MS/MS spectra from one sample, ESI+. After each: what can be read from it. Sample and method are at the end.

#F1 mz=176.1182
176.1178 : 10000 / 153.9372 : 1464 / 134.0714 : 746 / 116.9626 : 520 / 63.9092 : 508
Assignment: Best ion formula, uncertain: C10H14N3+. Retention time: 530 s.

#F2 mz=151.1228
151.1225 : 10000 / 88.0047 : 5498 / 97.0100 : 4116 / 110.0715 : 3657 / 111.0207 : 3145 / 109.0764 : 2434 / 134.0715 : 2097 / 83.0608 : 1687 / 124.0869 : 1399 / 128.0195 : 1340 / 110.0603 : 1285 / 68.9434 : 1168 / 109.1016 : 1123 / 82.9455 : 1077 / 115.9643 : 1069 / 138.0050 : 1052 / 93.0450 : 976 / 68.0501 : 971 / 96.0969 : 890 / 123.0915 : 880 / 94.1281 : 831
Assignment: Neutral losses: C2H4 to 123.0915, C3H6 to 109.0764, C5H8 to 83.0608. Retention time: 534 s.

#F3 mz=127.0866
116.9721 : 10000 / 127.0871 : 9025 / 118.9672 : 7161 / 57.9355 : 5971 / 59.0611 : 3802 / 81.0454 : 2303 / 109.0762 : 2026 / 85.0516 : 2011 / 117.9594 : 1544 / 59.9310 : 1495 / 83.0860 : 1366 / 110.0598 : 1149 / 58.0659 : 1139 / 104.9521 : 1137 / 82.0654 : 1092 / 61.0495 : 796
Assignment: Ion C6H11N2O+, likely [M+H]+ of C6H10N2O; structure open. Retention time: 538 s.

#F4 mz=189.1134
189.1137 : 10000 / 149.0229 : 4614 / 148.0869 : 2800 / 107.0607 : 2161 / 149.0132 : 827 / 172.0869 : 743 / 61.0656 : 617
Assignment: Ion formula C10H13N4+; adduct and structure open. Possibly formed in the source. Retention time: 541 s.

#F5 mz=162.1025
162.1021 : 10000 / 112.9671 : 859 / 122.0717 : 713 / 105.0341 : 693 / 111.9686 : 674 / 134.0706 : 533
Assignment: Best ion formula, uncertain: C9H12N3+. Retention time: 551 s.

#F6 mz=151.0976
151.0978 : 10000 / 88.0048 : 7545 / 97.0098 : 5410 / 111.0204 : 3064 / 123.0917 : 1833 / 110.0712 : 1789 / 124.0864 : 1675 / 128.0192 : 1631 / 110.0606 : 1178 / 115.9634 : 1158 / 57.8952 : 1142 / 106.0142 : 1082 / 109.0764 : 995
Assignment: Best ion formula, uncertain: C7H11N4+. This ion alone may not settle the call. Retention time: 560 s.

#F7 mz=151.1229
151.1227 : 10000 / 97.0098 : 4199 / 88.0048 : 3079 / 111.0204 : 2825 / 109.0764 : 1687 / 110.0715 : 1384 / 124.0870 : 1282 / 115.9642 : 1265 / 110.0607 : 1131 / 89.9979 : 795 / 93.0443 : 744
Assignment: Neutral losses: C3H6 to 109.0764. Retention time: 568 s.

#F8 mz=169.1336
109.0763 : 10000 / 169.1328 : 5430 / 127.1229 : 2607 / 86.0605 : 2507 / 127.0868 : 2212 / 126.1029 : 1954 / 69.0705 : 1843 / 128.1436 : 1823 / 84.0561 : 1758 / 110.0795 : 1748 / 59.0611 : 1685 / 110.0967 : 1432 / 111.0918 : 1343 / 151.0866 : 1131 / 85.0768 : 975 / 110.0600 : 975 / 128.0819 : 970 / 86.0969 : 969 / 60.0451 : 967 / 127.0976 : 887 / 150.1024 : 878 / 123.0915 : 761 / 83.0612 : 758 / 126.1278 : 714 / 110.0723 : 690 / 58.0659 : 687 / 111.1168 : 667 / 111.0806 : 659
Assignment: Ion C9H17N2O+, likely [M+H]+ of C9H16N2O; structure open. (p = 0.80). Retention time: 708 s.
Fragment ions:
58.0659: C3H8N+
59.0611: C2H7N2+
60.0451: C2H6NO+
69.0705: C5H9+
83.0612: C4H7N2+
85.0768: C4H9N2+
86.0605: C4H8NO+
86.0969: C5H12N+
109.0763: C6H9N2+
110.0600: C6H8NO+
110.0967: C7H12N+
111.0918: C6H11N2+
111.1168: C8H15+
123.0915: C7H11N2+
126.1278: C8H16N+
127.0868: C6H11N2O+
127.1229: C7H15N2+
169.1328: precursor

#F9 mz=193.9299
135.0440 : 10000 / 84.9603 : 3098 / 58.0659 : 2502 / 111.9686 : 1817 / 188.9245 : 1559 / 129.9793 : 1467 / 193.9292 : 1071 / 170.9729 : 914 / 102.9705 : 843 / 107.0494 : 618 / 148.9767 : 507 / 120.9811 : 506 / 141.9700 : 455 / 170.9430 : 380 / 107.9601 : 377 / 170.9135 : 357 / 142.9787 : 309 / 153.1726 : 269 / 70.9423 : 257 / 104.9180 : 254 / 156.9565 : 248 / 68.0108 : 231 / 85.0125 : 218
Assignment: Unassigned. Retention time: 725 s.

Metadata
MS platform: Q Exactive
Sample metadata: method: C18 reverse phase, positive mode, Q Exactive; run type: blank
Data set: ONR Primary - Stool and Plasma
Accession: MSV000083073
